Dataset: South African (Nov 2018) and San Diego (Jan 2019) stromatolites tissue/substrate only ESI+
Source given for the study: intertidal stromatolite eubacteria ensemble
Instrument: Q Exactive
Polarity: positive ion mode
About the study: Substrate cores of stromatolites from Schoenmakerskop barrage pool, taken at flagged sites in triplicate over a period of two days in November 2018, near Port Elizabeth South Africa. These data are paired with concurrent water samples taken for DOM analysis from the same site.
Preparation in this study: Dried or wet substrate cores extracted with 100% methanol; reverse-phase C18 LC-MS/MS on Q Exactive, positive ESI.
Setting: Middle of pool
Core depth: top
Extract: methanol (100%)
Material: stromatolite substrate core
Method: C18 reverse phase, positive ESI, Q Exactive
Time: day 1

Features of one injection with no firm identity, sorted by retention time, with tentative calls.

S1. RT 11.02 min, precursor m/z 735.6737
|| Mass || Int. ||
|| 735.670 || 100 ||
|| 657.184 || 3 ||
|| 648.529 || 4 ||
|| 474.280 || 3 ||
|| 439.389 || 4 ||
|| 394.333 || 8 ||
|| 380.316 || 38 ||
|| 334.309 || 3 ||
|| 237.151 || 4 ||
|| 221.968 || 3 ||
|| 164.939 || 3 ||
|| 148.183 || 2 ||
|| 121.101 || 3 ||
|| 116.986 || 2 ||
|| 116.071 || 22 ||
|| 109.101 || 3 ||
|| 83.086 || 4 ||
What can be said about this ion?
Small ions: 121.101 C9H13+, 116.071 C5H10NO2+, 109.101 C8H13+, 83.086 C6H11+. No confident formula. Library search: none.

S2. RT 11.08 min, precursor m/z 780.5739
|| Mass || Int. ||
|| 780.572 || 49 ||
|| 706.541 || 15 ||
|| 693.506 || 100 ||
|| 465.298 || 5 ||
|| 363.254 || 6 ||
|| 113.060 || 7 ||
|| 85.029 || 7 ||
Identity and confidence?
Small ions: 113.060 C6H9O2+, 85.029 C4H5O2+. No confident formula. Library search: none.

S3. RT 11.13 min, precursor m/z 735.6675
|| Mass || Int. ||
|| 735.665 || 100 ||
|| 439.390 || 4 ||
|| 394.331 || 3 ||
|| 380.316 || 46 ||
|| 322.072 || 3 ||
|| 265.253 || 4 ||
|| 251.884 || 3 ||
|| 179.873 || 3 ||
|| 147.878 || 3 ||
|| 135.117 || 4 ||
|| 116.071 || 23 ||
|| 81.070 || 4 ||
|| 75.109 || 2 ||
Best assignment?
Small ions: 135.117 C10H15+, 116.071 C5H10NO2+, 81.070 C6H9+. No confident formula. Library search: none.

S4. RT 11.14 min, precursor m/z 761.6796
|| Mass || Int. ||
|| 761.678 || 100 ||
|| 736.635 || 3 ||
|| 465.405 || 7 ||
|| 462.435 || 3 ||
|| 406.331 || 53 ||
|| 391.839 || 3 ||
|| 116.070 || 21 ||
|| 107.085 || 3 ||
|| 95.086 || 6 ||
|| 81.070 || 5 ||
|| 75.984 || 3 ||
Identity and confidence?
Small ions: 116.070 C5H10NO2+, 107.085 C8H11+, 95.086 C7H11+, 81.070 C6H9+. No confident formula. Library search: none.

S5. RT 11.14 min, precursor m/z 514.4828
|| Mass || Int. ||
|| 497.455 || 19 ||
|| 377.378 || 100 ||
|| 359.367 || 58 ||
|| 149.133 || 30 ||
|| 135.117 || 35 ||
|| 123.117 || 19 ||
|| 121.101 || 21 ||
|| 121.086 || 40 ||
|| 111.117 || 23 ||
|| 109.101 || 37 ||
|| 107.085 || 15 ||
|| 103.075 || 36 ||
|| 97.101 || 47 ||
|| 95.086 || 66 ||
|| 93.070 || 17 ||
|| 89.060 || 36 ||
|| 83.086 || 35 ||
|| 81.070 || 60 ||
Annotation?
Tentative composition C31H64NO4+.
Peaks:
  497.455 = C31H61O4+ (NH3 lost)
  149.133 = C11H17+
  135.117 = C10H15+
  123.117 = C9H15+
  121.101 = C9H13+
  121.086 = C5H13O3+
  111.117 = C8H15+
  109.101 = C8H13+
  107.085 = C8H11+
  103.075 = C5H11O2+
  97.101 = C7H13+
  95.086 = C7H11+
  93.070 = C7H9+
  83.086 = C6H11+
  81.070 = C6H9+

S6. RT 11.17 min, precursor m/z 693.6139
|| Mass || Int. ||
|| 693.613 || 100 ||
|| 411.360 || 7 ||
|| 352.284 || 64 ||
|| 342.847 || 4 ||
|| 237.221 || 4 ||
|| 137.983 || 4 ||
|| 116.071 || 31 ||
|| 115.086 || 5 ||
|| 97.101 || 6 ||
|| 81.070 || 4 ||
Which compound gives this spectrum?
Small ions: 116.071 C5H10NO2+, 115.086 C5H11N2O+, 97.101 C7H13+, 81.070 C6H9+. Formula candidates: C42H81N2O5+, score 0.46. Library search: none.

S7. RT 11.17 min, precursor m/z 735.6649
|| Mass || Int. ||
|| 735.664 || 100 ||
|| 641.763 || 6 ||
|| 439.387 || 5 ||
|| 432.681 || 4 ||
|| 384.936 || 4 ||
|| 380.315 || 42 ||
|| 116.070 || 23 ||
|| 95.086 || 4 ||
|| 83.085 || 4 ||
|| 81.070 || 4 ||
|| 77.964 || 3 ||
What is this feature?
Small ions: 116.070 C5H10NO2+, 95.086 C7H11+, 83.085 C6H11+, 81.070 C6H9+. No confident formula. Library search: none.

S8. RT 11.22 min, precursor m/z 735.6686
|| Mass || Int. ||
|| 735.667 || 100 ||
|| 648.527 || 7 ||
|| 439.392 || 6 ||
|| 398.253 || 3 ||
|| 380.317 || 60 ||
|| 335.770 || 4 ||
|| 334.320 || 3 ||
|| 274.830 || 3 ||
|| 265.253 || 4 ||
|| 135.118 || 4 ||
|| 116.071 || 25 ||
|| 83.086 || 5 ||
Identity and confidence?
Small ions: 135.118 C10H15+, 116.071 C5H10NO2+, 83.086 C6H11+. No confident formula. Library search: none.

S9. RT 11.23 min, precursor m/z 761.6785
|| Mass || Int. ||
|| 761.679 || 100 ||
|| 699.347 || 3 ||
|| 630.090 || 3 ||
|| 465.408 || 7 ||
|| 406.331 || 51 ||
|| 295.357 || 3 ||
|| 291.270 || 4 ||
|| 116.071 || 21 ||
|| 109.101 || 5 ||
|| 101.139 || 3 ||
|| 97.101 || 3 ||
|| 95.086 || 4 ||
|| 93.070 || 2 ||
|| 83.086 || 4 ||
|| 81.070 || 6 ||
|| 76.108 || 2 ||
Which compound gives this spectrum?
Small ions: 116.071 C5H10NO2+, 109.101 C8H13+, 97.101 C7H13+, 95.086 C7H11+, 83.086 C6H11+, 81.070 C6H9+. No confident formula. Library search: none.

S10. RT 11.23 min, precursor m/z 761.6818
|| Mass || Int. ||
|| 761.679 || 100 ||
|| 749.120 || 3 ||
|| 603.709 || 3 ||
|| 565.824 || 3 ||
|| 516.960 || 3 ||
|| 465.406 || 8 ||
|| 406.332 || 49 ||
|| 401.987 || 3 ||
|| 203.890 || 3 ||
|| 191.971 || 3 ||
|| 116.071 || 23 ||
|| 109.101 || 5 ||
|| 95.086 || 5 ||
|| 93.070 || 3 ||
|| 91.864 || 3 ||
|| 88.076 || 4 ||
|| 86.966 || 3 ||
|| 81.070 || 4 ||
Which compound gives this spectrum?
Small ions: 116.071 C5H10NO2+, 109.101 C8H13+, 95.086 C7H11+, 93.070 C7H9+, 88.076 C4H10NO+, 81.070 C6H9+. No confident formula. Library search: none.

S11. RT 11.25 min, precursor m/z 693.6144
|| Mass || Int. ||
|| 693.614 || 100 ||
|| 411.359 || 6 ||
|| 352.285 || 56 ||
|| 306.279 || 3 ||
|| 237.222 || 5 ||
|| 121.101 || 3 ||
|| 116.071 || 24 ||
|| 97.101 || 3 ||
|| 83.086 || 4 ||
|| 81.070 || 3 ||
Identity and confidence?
Small ions: 121.101 C9H13+, 116.071 C5H10NO2+, 83.086 C6H11+, 81.070 C6H9+. Formula candidates: C42H81N2O5+, score 0.29. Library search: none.

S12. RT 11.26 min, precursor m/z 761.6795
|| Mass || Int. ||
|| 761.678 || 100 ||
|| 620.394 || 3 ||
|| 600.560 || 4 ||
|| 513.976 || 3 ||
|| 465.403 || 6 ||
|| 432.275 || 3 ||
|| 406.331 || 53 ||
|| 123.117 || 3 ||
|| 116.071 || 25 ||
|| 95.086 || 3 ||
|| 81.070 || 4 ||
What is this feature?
Small ions: 123.117 C9H15+, 116.071 C5H10NO2+, 95.086 C7H11+, 81.070 C6H9+. No confident formula. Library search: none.

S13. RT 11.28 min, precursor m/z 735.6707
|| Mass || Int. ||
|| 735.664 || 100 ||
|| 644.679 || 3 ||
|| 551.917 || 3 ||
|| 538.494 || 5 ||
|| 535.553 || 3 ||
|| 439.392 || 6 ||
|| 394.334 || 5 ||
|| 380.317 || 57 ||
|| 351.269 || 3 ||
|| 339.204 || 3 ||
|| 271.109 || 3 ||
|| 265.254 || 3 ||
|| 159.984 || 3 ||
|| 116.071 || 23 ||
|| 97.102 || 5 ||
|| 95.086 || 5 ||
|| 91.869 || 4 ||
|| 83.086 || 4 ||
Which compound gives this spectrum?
Small ions: 116.071 C5H10NO2+, 97.102 C7H13+, 95.086 C7H11+, 83.086 C6H11+. No confident formula. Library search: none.

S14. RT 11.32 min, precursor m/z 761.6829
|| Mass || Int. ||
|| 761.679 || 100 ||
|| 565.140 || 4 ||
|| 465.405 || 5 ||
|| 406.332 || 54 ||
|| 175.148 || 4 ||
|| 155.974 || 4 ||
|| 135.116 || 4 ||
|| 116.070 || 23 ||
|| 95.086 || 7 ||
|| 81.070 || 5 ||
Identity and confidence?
Small ions: 116.070 C5H10NO2+, 95.086 C7H11+, 81.070 C6H9+. No confident formula. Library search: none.

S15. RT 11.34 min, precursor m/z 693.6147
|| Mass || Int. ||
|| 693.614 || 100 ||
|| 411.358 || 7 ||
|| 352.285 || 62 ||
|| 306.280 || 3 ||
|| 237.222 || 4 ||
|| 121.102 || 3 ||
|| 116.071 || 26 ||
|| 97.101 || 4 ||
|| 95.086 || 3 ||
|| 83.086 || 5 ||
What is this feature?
Tentative composition C42H81N2O5+. This spectrum alone may not be enough to confirm it.
Peaks:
  693.614 = C42H81N2O5+ precursor
  411.358 = C24H47N2O3+
  352.285 = C21H38NO3+
  306.280 = C20H36NO+
  237.222 = C16H29O+
  121.102 = C9H13+
  116.071 = C5H10NO2+
  97.101 = C7H13+
  95.086 = C7H11+
  83.086 = C6H11+

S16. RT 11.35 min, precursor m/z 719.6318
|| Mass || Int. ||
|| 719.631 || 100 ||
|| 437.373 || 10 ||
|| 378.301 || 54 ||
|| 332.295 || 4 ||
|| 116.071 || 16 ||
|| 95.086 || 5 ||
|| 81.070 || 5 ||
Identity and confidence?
Small ions: 116.071 C5H10NO2+, 95.086 C7H11+, 81.070 C6H9+. Formula candidates: C44H83N2O5+, score 0.21. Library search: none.

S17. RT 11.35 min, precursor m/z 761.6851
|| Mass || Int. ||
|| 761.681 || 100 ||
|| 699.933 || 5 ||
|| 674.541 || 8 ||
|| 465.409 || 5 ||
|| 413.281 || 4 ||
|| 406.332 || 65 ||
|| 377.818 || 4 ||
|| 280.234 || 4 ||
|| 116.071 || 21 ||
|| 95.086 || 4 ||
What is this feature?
Small ions: 116.071 C5H10NO2+, 95.086 C7H11+. No confident formula. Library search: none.

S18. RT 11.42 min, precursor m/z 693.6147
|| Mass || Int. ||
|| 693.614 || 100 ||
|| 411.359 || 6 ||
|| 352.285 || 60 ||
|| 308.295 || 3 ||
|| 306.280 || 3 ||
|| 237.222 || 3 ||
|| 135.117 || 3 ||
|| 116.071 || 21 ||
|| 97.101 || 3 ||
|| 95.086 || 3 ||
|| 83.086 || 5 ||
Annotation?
Small ions: 116.071 C5H10NO2+, 83.086 C6H11+. Formula candidates: C42H81N2O5+, score 0.31. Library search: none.

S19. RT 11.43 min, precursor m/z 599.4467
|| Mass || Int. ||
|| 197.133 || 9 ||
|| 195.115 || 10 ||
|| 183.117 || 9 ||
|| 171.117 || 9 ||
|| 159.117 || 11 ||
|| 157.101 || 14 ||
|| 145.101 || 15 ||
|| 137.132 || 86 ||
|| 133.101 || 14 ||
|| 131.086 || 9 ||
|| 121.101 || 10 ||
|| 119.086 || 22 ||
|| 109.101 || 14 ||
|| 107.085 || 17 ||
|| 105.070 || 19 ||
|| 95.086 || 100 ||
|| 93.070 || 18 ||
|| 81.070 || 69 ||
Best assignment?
Small ions: 171.117 C13H15+, 159.117 C12H15+, 157.101 C12H13+, 145.101 C11H13+, 137.132 C10H17+, 133.101 C10H13+, 131.086 C10H11+, 121.101 C9H13+, 119.086 C9H11+, 109.101 C8H13+, 107.085 C8H11+, 105.070 C8H9+, 95.086 C7H11+, 93.070 C7H9+, 81.070 C6H9+. Formula candidates: C41H59O3+, score 0.47. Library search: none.

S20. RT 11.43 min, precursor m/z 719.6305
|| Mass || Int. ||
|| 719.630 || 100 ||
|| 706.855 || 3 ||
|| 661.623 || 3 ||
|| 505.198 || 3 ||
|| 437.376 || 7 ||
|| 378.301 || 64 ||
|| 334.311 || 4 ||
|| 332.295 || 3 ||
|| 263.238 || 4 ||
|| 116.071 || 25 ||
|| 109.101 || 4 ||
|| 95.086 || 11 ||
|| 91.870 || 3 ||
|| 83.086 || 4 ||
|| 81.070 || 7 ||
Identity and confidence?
Tentative composition C44H83N2O5+.
Peaks:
  719.630 = C44H83N2O5+ precursor
  661.623 = C42H81N2O3+ (C2H2O2 lost)
  437.376 = C26H49N2O3+
  378.301 = C23H40NO3+
  334.311 = C22H40NO+
  332.295 = C22H38NO+
  263.238 = C18H31O+
  116.071 = C5H10NO2+
  109.101 = C8H13+
  95.086 = C7H11+
  83.086 = C6H11+
  81.070 = C6H9+

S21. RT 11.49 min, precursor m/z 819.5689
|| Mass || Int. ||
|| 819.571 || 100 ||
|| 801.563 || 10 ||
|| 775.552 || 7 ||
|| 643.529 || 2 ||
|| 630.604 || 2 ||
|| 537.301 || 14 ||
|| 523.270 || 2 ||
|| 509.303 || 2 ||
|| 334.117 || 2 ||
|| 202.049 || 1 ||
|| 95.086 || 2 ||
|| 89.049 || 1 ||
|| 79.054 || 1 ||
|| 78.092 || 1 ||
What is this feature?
Small ions: 95.086 C7H11+, 79.054 C6H7+. No confident formula. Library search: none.

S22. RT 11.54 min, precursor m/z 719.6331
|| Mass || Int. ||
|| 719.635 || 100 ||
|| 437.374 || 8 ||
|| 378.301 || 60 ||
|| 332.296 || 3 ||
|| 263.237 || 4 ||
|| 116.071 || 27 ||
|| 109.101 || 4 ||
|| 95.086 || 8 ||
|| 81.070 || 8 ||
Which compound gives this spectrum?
Tentative composition C44H83N2O5+.
Peaks:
  719.635 = C44H83N2O5+ precursor
  437.374 = C26H49N2O3+
  378.301 = C23H40NO3+
  332.296 = C22H38NO+
  263.237 = C18H31O+
  116.071 = C5H10NO2+
  109.101 = C8H13+
  95.086 = C7H11+
  81.070 = C6H9+

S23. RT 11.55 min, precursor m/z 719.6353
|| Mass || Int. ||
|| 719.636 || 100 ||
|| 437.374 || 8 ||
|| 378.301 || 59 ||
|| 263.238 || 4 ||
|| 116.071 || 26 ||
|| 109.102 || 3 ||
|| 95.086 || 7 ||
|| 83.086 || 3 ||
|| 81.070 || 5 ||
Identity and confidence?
Small ions: 116.071 C5H10NO2+, 109.102 C8H13+, 95.086 C7H11+, 83.086 C6H11+, 81.070 C6H9+. No confident formula. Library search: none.

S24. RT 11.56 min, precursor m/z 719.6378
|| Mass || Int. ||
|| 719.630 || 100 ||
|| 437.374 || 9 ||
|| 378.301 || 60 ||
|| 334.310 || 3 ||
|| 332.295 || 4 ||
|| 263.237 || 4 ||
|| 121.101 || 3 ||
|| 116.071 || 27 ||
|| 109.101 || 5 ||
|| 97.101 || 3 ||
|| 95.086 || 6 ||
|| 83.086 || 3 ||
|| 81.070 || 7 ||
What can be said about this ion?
Small ions: 116.071 C5H10NO2+, 109.101 C8H13+, 95.086 C7H11+, 81.070 C6H9+. No confident formula. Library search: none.

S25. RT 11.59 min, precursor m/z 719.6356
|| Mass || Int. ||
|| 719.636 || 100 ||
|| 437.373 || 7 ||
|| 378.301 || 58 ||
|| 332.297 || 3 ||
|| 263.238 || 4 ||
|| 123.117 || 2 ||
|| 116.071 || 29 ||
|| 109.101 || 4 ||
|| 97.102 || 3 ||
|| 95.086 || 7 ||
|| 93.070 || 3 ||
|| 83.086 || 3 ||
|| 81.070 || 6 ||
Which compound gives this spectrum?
Small ions: 116.071 C5H10NO2+, 109.101 C8H13+, 97.102 C7H13+, 95.086 C7H11+, 93.070 C7H9+, 81.070 C6H9+. No confident formula. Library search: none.
